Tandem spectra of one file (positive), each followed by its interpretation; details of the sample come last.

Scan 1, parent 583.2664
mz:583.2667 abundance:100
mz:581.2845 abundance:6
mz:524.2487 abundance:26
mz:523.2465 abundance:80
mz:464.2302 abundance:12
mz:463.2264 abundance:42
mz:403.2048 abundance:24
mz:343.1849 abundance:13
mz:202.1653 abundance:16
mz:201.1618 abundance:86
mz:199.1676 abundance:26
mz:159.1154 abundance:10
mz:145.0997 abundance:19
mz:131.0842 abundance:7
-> C27H44NaO12+; most likely C27H44O12 as [M+Na]+. No structure assigned. Estimated probability 0.74. It comes off at 6.9 min.
Peak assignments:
199.1676: C12H23O2+
343.1849: C19H28NaO4+
403.2048: C21H32NaO6+ loss of C6H12O6
463.2264: C23H36NaO8+ loss of C4H8O4
523.2465: C25H40NaO10+ loss of C2H4O2
583.2667: C27H44NaO12+ precursor

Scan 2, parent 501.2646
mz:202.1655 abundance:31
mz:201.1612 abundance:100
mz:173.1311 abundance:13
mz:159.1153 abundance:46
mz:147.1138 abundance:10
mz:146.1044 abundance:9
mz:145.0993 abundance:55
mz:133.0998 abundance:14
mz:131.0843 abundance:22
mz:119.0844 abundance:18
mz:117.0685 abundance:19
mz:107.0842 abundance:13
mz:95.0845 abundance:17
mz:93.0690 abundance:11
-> C25H41O10+; most likely C25H40O10 as [M+H]+. No structure assigned. Estimated probability 0.79. It comes off at 6.9 min.
Peak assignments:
93.0690: C7H9+
95.0845: C7H11+
107.0842: C8H11+
117.0685: C9H9+
119.0844: C9H11+
131.0843: C10H11+
133.0998: C10H13+
145.0993: C11H13+
159.1153: C12H15+
173.1311: C13H17+
201.1612: C15H21+

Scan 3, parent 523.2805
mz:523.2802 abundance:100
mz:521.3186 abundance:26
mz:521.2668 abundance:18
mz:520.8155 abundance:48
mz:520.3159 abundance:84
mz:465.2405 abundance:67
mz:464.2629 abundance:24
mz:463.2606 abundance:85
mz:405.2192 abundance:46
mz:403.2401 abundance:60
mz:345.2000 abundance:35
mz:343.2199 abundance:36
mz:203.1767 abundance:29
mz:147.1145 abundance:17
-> Best ion formula, uncertain: C26H45NaO7P+. This ion alone may not settle the call. It comes off at 7.0 min.

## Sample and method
Organism: Homo sapiens
Acquired on: maXis
Preparation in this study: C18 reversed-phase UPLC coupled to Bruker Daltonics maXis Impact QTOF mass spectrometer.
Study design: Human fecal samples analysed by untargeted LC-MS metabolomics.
Method: C18 reversed-phase UPLC, Bruker maXis Impact QTOF
Material: feces
Study: ONR - Human- QTOF
Tags: human, fecal
